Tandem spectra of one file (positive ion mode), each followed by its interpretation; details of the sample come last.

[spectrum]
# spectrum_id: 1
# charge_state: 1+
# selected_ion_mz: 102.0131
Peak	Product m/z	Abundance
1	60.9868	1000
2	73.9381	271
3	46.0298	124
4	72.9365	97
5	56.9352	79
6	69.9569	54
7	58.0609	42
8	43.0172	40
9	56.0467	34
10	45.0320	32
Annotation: Likely inorganic or metal-containing ion. Estimated probability 0.80.

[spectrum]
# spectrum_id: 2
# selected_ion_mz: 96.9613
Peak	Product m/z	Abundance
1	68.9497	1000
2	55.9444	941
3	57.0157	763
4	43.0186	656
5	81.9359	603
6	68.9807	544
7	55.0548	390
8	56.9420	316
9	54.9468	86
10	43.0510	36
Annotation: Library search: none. No formula scored well.

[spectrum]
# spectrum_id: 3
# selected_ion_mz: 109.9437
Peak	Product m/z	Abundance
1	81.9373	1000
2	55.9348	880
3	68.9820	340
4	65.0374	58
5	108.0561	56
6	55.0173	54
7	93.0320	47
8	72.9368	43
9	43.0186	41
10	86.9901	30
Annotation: Likely inorganic or metal-containing ion. Estimated probability 0.80.

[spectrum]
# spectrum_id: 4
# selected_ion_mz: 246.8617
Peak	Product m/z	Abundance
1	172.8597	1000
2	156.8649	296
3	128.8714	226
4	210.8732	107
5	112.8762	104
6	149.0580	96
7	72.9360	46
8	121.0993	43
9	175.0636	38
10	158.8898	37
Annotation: Likely inorganic or metal-containing ion. Estimated probability 0.80.

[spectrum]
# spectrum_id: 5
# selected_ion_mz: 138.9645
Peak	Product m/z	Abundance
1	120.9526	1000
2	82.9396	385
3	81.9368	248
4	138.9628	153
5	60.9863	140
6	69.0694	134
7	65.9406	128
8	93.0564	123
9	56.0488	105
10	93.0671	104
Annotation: Likely inorganic or metal-containing ion. Estimated probability 0.80.

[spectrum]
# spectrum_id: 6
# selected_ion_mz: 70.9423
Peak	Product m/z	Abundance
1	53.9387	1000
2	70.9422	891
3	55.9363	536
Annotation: Likely inorganic or metal-containing ion. This scan alone may not settle the call. Estimated probability 0.78.

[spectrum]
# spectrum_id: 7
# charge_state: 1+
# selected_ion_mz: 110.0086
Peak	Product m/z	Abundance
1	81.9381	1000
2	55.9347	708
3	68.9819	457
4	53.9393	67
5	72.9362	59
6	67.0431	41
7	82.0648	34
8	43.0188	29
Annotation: Likely inorganic or metal-containing ion. Estimated probability 0.80.

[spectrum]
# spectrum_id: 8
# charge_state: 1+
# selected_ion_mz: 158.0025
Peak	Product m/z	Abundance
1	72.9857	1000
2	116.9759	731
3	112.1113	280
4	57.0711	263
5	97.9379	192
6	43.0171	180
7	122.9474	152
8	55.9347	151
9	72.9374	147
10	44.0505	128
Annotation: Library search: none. No formula scored well. By mass alone: 43.0171 C2H3O+.

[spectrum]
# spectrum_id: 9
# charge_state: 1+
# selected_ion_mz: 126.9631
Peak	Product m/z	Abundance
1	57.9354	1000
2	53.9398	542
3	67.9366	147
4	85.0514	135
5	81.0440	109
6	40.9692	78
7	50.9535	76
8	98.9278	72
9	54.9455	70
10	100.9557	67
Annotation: Likely inorganic or metal-containing ion. Estimated probability 0.80.

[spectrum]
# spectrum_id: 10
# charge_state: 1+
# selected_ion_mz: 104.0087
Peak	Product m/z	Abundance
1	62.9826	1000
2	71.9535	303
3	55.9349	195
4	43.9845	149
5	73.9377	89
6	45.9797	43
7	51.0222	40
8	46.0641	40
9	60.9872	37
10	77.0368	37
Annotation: Likely inorganic or metal-containing ion. Estimated probability 0.80.

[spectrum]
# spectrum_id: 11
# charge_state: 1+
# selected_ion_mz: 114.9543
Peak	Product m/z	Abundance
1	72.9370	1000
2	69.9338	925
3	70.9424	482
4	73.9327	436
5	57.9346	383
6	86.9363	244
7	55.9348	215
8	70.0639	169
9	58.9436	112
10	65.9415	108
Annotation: Likely inorganic or metal-containing ion. Estimated probability 0.80.

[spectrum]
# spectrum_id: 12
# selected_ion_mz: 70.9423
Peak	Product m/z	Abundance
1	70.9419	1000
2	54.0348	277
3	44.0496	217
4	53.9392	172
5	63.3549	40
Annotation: Likely inorganic or metal-containing ion. This scan alone may not settle the call. Estimated probability 0.78.

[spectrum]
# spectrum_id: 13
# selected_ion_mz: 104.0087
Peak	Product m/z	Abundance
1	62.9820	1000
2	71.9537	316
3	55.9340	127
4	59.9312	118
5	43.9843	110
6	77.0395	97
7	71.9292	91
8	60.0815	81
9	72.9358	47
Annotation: Likely inorganic or metal-containing ion. Estimated probability 0.80.

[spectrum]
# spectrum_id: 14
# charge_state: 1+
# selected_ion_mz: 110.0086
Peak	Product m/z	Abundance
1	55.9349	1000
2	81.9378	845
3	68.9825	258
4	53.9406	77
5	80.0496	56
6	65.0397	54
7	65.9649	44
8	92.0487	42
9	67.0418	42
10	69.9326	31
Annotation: Likely inorganic or metal-containing ion. Estimated probability 0.80.

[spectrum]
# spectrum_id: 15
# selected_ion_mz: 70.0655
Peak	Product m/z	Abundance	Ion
1	43.0539	1000	C3H7+ loss of HCN
2	70.0644	626	C4H8N+ precursor
3	41.0384	251	C3H5+ loss of CH3N
4	53.0377	150	C4H5+ loss of NH3
5	42.0419	123
Annotation: Ion formula probably C4H8N+. Estimated probability 0.81.

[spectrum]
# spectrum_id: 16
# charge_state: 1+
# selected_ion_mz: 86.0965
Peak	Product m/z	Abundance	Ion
1	41.0386	1000	C3H5+ loss of C2H7N
2	44.0498	708	C2H6N+ loss of C3H6
3	86.0960	543	C5H12N+ precursor
4	56.9365	538
5	56.9661	477
6	56.0496	442	C3H6N+ loss of C2H6
7	40.9711	438
8	57.9393	415
9	42.0342	355	C2H4N+ loss of C3H8
10	57.0579	322
Annotation: Likely formula C5H11N ([M+H]+, ion C5H12N+). Estimated probability 0.90.

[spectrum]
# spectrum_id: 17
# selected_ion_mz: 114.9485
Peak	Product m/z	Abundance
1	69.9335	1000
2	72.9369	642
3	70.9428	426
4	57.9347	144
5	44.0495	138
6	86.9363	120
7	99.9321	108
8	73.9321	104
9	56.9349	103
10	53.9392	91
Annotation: Likely inorganic or metal-containing ion. Estimated probability 0.80.

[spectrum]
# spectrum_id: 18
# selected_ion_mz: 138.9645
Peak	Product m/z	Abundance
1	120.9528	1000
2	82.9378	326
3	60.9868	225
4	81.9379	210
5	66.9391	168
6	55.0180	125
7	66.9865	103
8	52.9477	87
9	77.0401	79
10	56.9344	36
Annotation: Likely inorganic or metal-containing ion. Estimated probability 0.80.

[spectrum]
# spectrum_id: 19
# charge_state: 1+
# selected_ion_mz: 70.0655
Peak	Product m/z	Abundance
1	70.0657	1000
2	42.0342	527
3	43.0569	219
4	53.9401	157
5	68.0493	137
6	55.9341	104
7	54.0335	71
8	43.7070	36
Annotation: Likely formula C4H7N ([M+H]+, ion C4H8N+).

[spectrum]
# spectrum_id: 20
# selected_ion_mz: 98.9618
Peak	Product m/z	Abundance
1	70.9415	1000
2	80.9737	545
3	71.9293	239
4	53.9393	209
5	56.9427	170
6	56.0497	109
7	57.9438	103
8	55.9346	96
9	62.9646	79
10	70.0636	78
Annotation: Likely inorganic or metal-containing ion. Estimated probability 0.80.

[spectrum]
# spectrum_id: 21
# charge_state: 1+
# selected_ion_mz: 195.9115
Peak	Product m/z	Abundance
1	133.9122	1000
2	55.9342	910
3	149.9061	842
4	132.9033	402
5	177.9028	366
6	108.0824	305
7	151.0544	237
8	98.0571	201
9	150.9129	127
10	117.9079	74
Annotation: Likely inorganic or metal-containing ion. Estimated probability 0.80.

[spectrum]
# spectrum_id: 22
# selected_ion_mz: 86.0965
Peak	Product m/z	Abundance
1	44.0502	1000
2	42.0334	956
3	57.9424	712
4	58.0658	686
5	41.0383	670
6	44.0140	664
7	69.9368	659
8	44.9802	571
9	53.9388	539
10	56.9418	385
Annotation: Likely formula C5H11N ([M+H]+, ion C5H12N+). Some main peaks are unassigned, so the spectrum may be mixed.

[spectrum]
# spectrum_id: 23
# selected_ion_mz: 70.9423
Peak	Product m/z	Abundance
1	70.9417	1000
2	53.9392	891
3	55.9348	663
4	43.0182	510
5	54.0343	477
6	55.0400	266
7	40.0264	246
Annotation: Likely inorganic or metal-containing ion. Estimated probability 0.80.

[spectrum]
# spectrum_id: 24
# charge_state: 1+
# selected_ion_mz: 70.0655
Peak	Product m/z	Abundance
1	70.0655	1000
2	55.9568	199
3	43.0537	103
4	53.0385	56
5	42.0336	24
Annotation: Likely formula C4H7N ([M+H]+, ion C4H8N+).

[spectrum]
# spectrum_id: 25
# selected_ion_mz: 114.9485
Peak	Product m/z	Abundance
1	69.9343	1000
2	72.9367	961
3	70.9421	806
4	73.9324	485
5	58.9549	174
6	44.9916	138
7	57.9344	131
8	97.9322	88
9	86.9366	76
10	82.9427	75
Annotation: Likely inorganic or metal-containing ion. Estimated probability 0.80.

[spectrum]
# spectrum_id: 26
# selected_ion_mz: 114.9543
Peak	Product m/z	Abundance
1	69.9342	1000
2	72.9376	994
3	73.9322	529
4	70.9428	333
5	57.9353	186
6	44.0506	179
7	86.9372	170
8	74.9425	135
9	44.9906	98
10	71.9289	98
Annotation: Likely inorganic or metal-containing ion. Estimated probability 0.80.

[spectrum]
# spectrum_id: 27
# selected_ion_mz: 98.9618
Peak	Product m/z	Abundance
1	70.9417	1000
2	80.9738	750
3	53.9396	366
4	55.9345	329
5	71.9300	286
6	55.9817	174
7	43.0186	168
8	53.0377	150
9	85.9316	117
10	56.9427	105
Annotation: Likely inorganic or metal-containing ion. Estimated probability 0.80.

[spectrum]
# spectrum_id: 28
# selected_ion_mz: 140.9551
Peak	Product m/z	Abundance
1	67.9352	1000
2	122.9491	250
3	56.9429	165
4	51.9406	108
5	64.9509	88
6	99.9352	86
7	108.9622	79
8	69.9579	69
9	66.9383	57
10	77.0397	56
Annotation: Likely inorganic or metal-containing ion. Estimated probability 0.80.

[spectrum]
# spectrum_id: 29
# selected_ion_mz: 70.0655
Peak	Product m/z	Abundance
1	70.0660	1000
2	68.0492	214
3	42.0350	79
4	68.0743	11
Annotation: The ion is C4H8N+.

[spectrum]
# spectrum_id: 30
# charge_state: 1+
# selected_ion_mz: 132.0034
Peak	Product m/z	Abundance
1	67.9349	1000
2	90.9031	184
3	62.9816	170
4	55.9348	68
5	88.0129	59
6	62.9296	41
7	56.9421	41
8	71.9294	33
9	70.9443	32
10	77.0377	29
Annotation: Likely inorganic or metal-containing ion. Estimated probability 0.80.

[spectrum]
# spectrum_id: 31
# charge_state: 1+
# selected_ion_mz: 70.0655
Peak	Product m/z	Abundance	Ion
1	70.0650	1000	C4H8N+ precursor
2	43.0552	240	C3H7+ loss of HCN
3	68.0490	170
4	43.1826	40
Annotation: The ion is C4H8N+. Estimated probability 0.99.

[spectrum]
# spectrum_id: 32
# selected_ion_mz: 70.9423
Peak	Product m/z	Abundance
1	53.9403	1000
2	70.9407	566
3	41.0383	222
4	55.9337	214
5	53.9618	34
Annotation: Likely inorganic or metal-containing ion. Estimated probability 0.80.

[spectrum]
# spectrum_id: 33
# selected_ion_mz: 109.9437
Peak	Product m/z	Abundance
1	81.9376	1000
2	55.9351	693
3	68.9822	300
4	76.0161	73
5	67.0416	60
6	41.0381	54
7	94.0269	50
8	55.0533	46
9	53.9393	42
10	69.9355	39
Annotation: Likely inorganic or metal-containing ion. Estimated probability 0.80.

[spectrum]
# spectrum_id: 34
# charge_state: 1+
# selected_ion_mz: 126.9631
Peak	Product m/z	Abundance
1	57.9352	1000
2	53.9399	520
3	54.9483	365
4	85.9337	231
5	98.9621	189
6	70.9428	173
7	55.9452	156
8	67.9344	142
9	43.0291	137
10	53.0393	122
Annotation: Likely inorganic or metal-containing ion. Estimated probability 0.80.

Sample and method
Organism or sample type: Homo sapiens
Acquired on: 6545 Q-TOF LC/MS
Study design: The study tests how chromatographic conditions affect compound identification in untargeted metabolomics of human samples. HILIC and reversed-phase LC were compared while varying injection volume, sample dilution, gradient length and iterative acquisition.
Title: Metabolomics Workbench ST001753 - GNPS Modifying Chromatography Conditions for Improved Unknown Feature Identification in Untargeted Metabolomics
